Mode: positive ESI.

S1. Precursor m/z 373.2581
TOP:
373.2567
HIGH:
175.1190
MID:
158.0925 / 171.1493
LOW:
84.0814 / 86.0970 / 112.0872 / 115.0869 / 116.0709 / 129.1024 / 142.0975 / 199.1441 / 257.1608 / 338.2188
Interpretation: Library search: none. Formula candidates: C19H34N4NaO2+, score 0.09. Small ions: 171.1493 C9H19N2O+, 158.0925 C6H12N3O2+, 142.0975 C6H12N3O+, 129.1024 C6H13N2O+, 116.0709 C5H10NO2+, 115.0869 C5H11N2O+, 112.0872 C5H10N3+, 86.0970 C5H12N+, 84.0814 C5H10N+. It comes off at 40 s.

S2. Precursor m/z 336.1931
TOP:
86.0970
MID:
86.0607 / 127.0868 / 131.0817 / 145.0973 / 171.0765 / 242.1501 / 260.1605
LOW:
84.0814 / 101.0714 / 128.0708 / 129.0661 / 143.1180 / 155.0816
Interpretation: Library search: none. Formula: undetermined. Small ions: 171.0765 C7H11N2O3+, 155.0816 C7H11N2O2+, 145.0973 C6H13N2O2+, 143.1180 C7H15N2O+, 131.0817 C5H11N2O2+, 129.0661 C5H9N2O2+, 128.0708 C6H10NO2+, 127.0868 C6H11N2O+, 101.0714 C4H9N2O+, 86.0970 C5H12N+, 86.0607 C4H8NO+, 84.0814 C5H10N+. It comes off at 55 s.

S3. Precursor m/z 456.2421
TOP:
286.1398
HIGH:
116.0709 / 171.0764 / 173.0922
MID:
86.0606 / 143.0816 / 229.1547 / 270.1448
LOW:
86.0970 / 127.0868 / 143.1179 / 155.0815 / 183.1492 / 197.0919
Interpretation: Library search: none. Formula: undetermined. Small ions: 173.0922 C7H13N2O3+, 171.0764 C7H11N2O3+, 155.0815 C7H11N2O2+, 143.1179 C7H15N2O+, 143.0816 C6H11N2O2+, 116.0709 C5H10NO2+, 86.0970 C5H12N+, 86.0606 C4H8NO+. It comes off at 105 s.

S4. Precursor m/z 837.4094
TOP:
837.4078 [precursor]
HIGH:
127.0869 [C6H11N2O+] / 155.0817 [C7H11N2O2+] / 709.3530
MID:
86.0607 [C4H8NO+] / 169.1335 [C9H17N2O+] / 171.0765 [C7H11N2O3+] / 187.1079 [C8H15N2O3+] / 244.1291 [C10H18N3O4+] / 268.1292 [C12H18N3O4+] / 442.2301 / 612.2983 [C26H42N7O10+]
LOW:
211.1078 [C10H15N2O3+] / 238.1191 [C11H16N3O3+]
Interpretation: C36H57N10O13+; most likely C36H56N10O13 as [M+H]+. No structure assigned. Confidence 0.79. It comes off at 90 s.

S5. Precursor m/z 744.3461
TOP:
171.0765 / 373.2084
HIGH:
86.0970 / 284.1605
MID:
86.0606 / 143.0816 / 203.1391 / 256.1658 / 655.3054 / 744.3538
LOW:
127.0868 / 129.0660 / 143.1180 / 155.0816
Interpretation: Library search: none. Formula: undetermined. Small ions: 171.0765 C7H11N2O3+, 155.0816 C7H11N2O2+, 143.1180 C7H15N2O+, 143.0816 C6H11N2O2+, 129.0660 C5H9N2O2+, 127.0868 C6H11N2O+, 86.0970 C5H12N+, 86.0606 C4H8NO+. It comes off at 106 s.

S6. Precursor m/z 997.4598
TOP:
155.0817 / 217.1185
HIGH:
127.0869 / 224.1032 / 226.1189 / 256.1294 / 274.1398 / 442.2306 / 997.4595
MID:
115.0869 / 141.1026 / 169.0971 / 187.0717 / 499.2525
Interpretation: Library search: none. Formula: undetermined. Small ions: 169.0971 C8H13N2O2+, 155.0817 C7H11N2O2+, 141.1026 C7H13N2O+, 127.0869 C6H11N2O+, 115.0869 C5H11N2O+. It comes off at 104 s.

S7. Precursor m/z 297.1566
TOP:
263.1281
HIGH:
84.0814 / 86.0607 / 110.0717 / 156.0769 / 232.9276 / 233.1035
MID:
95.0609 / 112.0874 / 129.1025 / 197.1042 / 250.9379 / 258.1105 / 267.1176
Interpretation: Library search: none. Formula: undetermined. Small ions: 156.0769 C6H10N3O2+, 129.1025 C6H13N2O+, 95.0609 C5H7N2+, 86.0607 C4H8NO+, 84.0814 C5H10N+. It comes off at 39 s.

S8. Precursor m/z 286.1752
TOP:
86.0970 [C5H12N+]
HIGH:
183.1492 [C10H19N2O+ loss of C3H5NO3]
MID:
116.0708 [C5H10NO2+ loss of C8H14N2O2] / 211.1441 [C11H19N2O2+ loss of C2H5NO2] / 245.1859 / 286.1771 [precursor]
LOW:
127.0867 [C6H11N2O+ loss of C7H13NO3] / 132.1020 [C6H14NO2+ loss of C7H10N2O2] / 143.1179 / 155.0815 [C7H11N2O2+ loss of C6H13NO2] / 173.0921 [C7H13N2O3+ loss of C6H11NO] / 181.1336 / 189.1234 [C8H17N2O3+ loss of C5H7NO] / 199.1804
Interpretation: Tentative composition C13H24N3O4+. A better scan would help confirm this. Confidence 0.74. It comes off at 81 s.
Ranked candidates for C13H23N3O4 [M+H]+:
- CC(C)CC(N)C(=O)NCC(=O)N1CCCC1C(=O)O (0.13)
- Ile-Gly-Pro, CCC(C)C(N)C(=O)NCC(=O)N1CCCC1C(=O)O (0.03)
- none of these (0.84)

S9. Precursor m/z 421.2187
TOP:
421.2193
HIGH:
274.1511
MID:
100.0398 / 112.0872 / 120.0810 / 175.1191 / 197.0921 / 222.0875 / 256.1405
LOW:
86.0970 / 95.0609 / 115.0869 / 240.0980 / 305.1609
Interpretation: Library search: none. Formula: undetermined. Small ions: 120.0810 C8H10N+, 115.0869 C5H11N2O+, 112.0872 C5H10N3+, 100.0398 C4H6NO2+, 95.0609 C5H7N2+, 86.0970 C5H12N+. It comes off at 110 s.

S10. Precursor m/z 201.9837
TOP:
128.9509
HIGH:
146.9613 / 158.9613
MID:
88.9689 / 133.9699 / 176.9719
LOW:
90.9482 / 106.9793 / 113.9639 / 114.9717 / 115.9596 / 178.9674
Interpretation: Likely inorganic or metal-containing ion. Confidence 0.80. It comes off at 16 s.

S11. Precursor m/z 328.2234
TOP:
116.0709 [C5H10NO2+] / 185.1649 [C10H21N2O+ loss of C6H9NO3]
HIGH:
86.0970 [C5H12N+]
MID:
213.1598 [C11H21N2O2+ loss of C5H9NO2]
Interpretation: [M+H]+ of C16H29N3O4; a weak lead is Leu-Val-Pro, CC(C)CC(N)C(=O)NC(C(=O)N1CCCC1C(=O)O)C(C)C or something close to it. Likely class: Carboxylic acids and derivatives. Confidence 0.52. It comes off at 91 s.
Ranked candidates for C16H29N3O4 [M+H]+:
- Ile-Val-Pro, CCC(C)C(N)C(=O)NC(C(=O)N1CCCC1C(=O)O)C(C)C (0.10)
- Val-Ile-Pro, CCC(C)C(NC(=O)C(N)C(C)C)C(=O)N1CCCC1C(=O)O (0.08)
- Leu-Val-Pro, CC(C)CC(N)C(=O)NC(C(=O)N1CCCC1C(=O)O)C(C)C (0.06)
- Val-Leu-Pro, CC(C)CC(NC(=O)C(N)C(C)C)C(=O)N1CCCC1C(=O)O (0.04)
- none of these (0.72)

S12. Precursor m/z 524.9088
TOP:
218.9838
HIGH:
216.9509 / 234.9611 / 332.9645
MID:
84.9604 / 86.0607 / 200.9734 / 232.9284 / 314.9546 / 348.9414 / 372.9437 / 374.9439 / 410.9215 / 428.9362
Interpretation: Likely inorganic or metal-containing ion. Confidence 0.65. It comes off at 38 s.

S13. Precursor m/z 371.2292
TOP:
215.1391 [C10H19N2O3+ loss of C7H12N2O2]
MID:
127.0868 [C6H11N2O+] / 155.0816 [C7H11N2O2+] / 272.1605 [C12H22N3O4+ loss of C5H9NO]
LOW:
86.0970 / 129.1024 [C6H13N2O+] / 157.0972 / 169.1336 [C9H17N2O+] / 226.1549 / 254.1499 / 325.2232 / 371.2294 [precursor]
Interpretation: The ion is C17H31N4O5+. A better scan would help confirm this. Confidence 0.98. It comes off at 88 s.
Ranked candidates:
- Glu-Lys-Leu, CC(C)CC(NC(=O)C(CCCCN)NC(=O)C(N)CCC(=O)O)C(=O)O as [M+H-H2O]+ (0.05)
- CC(C)CC(NC(=O)C(CCCCN)NC(=O)C1CCC(=O)N1)C(=O)O as [M+H]+ (in silico) (0.04)
- Glu-Lys-Ile, CCC(C)C(NC(=O)C(CCCCN)NC(=O)C(N)CCC(=O)O)C(=O)O as [M+H-H2O]+ (0.04)
- none of these (0.87)

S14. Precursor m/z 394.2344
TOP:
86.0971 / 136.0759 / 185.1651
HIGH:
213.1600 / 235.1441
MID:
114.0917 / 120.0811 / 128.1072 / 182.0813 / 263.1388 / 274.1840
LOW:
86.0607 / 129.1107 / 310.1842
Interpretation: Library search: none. Formula candidates: C20H32N3O5+, score 0.49. Small ions: 136.0759 C8H10NO+, 128.1072 C7H14NO+, 120.0811 C8H10N+, 114.0917 C6H12NO+, 86.0971 C5H12N+, 86.0607 C4H8NO+. It comes off at 25 s.

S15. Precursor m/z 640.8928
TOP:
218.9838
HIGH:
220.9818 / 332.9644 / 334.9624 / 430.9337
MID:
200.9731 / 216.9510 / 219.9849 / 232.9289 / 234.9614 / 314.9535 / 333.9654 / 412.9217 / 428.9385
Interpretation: Likely inorganic or metal-containing ion. Confidence 0.65. It comes off at 37 s.

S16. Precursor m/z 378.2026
TOP:
116.0710 [C5H10NO2+] / 136.0759 [C8H10NO+] / 235.1442 [C13H19N2O2+ loss of C6H9NO3]
MID:
166.0863 [C9H12NO2+] / 263.1390 [C14H19N2O3+ loss of C5H9NO2]
LOW:
86.0970 [C5H12N+] / 127.0869 [C6H11N2O+] / 129.1024 [C6H13N2O+] / 155.1178 [C8H15N2O+] / 169.1337 [C9H17N2O+] / 190.1228 [C12H16NO+ loss of C7H12N2O4] / 219.1161 / 247.1113 [C18H15O+ loss of CH13N3O4] / 305.6874
Interpretation: [M+H]+ of C19H27N3O5; a weak lead is Tyr-Val-Pro, CC(C)C(NC(=O)C(N)Cc1ccc(O)cc1)C(=O)N1CCCC1C(=O)O or something close to it. Confidence 0.52. It comes off at 95 s.
Ranked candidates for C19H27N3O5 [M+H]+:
- Val-Tyr-Pro, CC(C)C(N)C(=O)NC(Cc1ccc(O)cc1)C(=O)N1CCCC1C(=O)O (0.27)
- Tyr-Val-Pro, CC(C)C(NC(=O)C(N)Cc1ccc(O)cc1)C(=O)N1CCCC1C(=O)O (0.20)
- none of these (0.53)

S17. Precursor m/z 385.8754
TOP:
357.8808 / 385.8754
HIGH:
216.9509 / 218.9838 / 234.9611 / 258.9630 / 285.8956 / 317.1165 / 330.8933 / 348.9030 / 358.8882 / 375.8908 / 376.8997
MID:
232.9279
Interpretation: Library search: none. Formula: undetermined. Mass differences fit CO to 357.8808. It comes off at 36 s.

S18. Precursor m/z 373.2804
TOP:
129.1023 [C6H13N2O+]
HIGH:
84.0814 [C5H10N+]
MID:
86.0970 [C5H12N+] / 197.1648 [C11H21N2O+ loss of C7H16N2O3] / 373.2819 [precursor]
LOW:
86.0606 / 101.1077 [C5H13N2+] / 127.0867 / 155.0814 / 203.1025 [C8H15N2O4+ loss of C10H22N2] / 224.1757 / 242.1862 [C12H24N3O2+ loss of C6H13NO2] / 245.1860 [C12H25N2O3+ loss of C6H12N2O] / 260.1240
Interpretation: [M+H]+ of C18H36N4O4; a weak lead is Leu-Lys-Leu, CC(C)CC(N)C(=O)NC(CCCCN)C(=O)NC(CC(C)C)C(=O)O or something close to it. Likely class: Polypeptides. Confidence 0.52. It comes off at 64 s.

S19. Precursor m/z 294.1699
TOP:
294.1671 [precursor]
HIGH:
235.1192 [C11H15N4O2+ loss of CH5N3] / 277.1409 [C12H17N6O2+ loss of NH3]
MID:
84.0814 [C5H10N+] / 110.0717 [C5H8N3+ loss of C7H12N4O2] / 129.1025 [C6H13N2O+ loss of C6H7N5O] / 140.0819 [C6H10N3O+ loss of C6H10N4O] / 234.1355 [C11H16N5O+ loss of CH4N2O] / 249.1460 [C11H17N6O+ loss of CH3NO]
LOW:
86.0607 [C4H8NO+] / 127.0869 [C6H11N2O+ loss of C6H9N5O] / 131.0818 [C5H11N2O2+ loss of C7H9N5] / 155.0818 [C7H11N2O2+ loss of C5H9N5] / 207.1243 [C10H15N4O+ loss of C2H5N3O]
Interpretation: C12H20N7O2+; most likely C12H19N7O2 as [M+H]+. No structure assigned. Confidence 0.71. It comes off at 37 s.

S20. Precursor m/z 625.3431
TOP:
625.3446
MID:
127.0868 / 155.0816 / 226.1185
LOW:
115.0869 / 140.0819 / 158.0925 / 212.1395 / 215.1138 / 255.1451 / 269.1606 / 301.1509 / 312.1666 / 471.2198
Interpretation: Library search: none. Formula candidates: C30H49N4O10+, score 0.21; C34H49N4O5S+, score 0.09. Small ions: 158.0925 C6H12N3O2+, 155.0816 C7H11N2O2+, 140.0819 C6H10N3O+, 127.0868 C6H11N2O+, 115.0869 C5H11N2O+. It comes off at 44 s.

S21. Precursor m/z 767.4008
TOP:
767.4034 [precursor]
MID:
86.0607 [C4H8NO+] / 127.0868 [C6H11N2O+] / 155.0816 [C7H11N2O2+] / 171.0766 [C7H11N2O3+] / 244.1656 [C11H22N3O3+] / 301.1872 [C13H25N4O4+] / 469.2768 / 639.3469
LOW:
84.0814 [C5H10N+] / 129.1025 [C6H13N2O+] / 147.1128 [C6H15N2O2+] / 226.1190 [C10H16N3O3+] / 268.1292 [C12H18N3O4+]
Interpretation: Tentative composition C33H55N10O11+. Confidence 0.57. It comes off at 45 s.

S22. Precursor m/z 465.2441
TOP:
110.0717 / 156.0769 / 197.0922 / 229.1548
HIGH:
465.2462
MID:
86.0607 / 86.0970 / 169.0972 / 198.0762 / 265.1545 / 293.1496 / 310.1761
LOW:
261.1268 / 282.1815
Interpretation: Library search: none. Formula candidates: C21H33N6O6+, score 0.89. If right, neutral C21H32N6O6, [M+H]+. If C21H33N6O6+: main product ions: 310.1761 C15H24N3O4+, 293.1496 C15H21N2O4+, 282.1815 C14H24N3O3+, 265.1545 C14H21N2O3+, 229.1548 C11H21N2O3+, 198.0762 C9H12NO4+, 197.0922 C9H13N2O3+, 169.0972 C8H13N2O2+, 156.0769 C6H10N3O2+, 110.0717 C5H8N3+, 86.0970 C5H12N+, 86.0607 C4H8NO+. It comes off at 94 s.

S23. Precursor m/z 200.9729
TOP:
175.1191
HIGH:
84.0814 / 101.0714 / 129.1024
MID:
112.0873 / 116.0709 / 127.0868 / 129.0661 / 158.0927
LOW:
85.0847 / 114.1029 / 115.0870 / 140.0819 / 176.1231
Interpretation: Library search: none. Formula: undetermined. It comes off at 38 s.

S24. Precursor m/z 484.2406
TOP:
364.1979
HIGH:
484.2401 [precursor]
MID:
112.0758 [C6H10NO+] / 175.1190 [C6H15N4O2+] / 215.1180 [C13H15N2O+] / 261.1234 [C14H17N2O3+] / 329.1606 [C16H25O7+ loss of C5H9N5O] / 346.1873
LOW:
112.0871 [C5H10N3+] / 127.0868 [C6H11N2O+] / 162.0913 [C10H12NO+] / 217.1297 [C8H17N4O3+] / 322.1873 [C15H24N5O3+ loss of C6H10O5] / 448.2189 [C21H30N5O6+ loss of 2 H2O]
Interpretation: Tentative composition C21H34N5O8+. Confidence 0.71. It comes off at 74 s.

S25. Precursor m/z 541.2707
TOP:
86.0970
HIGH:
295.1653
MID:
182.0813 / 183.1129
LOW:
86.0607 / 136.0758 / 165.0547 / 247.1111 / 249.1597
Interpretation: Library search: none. Formula candidates: C33H37N2O5+, score 0.31. Small ions: 136.0758 C8H10NO+, 86.0970 C5H12N+. It comes off at 78 s.

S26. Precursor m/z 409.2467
TOP:
129.1024 [C6H13N2O+]
MID:
84.0814 [C5H10N+] / 136.0758 [C8H10NO+] / 292.1655 [C15H22N3O3+ loss of C5H11NO2] / 409.2486 [precursor]
LOW:
130.0864 / 147.0441 / 147.1128 [C6H15N2O2+] / 229.1546 / 246.1813 [C11H24N3O3+ loss of C9H9NO2] / 247.1441 [C14H19N2O2+ loss of C6H14N2O3] / 275.1389 [C15H19N2O3+ loss of C5H14N2O2] / 310.1761 [C15H24N3O4+ loss of C5H9NO]
Interpretation: [M+H]+ of C20H32N4O5; a weak lead is Tyr-Lys-Val, CC(C)C(NC(=O)C(CCCCN)NC(=O)C(N)Cc1ccc(O)cc1)C(=O)O or something close to it. Likely class: Polypeptides. Confidence 0.52. It comes off at 55 s.
Ranked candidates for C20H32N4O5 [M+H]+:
- Tyr-Lys-Val, CC(C)C(NC(=O)C(CCCCN)NC(=O)C(N)Cc1ccc(O)cc1)C(=O)O (0.52)
- none of these (0.48)

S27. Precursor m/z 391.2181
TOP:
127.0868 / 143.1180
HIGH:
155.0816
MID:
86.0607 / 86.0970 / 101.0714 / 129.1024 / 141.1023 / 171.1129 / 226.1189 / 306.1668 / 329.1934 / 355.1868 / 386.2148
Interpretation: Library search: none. Formula: undetermined. Small ions: 171.1129 C8H15N2O2+, 155.0816 C7H11N2O2+, 143.1180 C7H15N2O+, 141.1023 C7H13N2O+, 129.1024 C6H13N2O+, 127.0868 C6H11N2O+, 101.0714 C4H9N2O+, 86.0970 C5H12N+, 86.0607 C4H8NO+. It comes off at 55 s.

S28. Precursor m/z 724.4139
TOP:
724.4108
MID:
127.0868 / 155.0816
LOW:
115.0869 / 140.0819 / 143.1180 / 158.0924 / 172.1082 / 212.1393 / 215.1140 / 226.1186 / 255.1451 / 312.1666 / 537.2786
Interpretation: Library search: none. Formula candidates: C35H58N5O11+, score 0.34. Small ions: 172.1082 C7H14N3O2+, 158.0924 C6H12N3O2+, 155.0816 C7H11N2O2+, 143.1180 C7H15N2O+, 140.0819 C6H10N3O+, 127.0868 C6H11N2O+, 115.0869 C5H11N2O+. It comes off at 54 s.

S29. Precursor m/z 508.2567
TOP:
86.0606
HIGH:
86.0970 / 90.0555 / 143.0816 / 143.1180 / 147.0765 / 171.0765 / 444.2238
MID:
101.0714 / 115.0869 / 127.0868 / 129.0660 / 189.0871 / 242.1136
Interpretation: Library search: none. Formula: undetermined. Small ions: 171.0765 C7H11N2O3+, 147.0765 C5H11N2O3+, 143.1180 C7H15N2O+, 143.0816 C6H11N2O2+, 129.0660 C5H9N2O2+, 127.0868 C6H11N2O+, 115.0869 C5H11N2O+, 101.0714 C4H9N2O+, 90.0555 C3H8NO2+, 86.0970 C5H12N+, 86.0606 C4H8NO+. It comes off at 65 s.

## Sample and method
Instrument: Q Exactive
Run details: extract: PPL SPE, not acidified; run type: medium control; medium: iron-supplemented medium; method: native ESI with post-column iron addition
Study: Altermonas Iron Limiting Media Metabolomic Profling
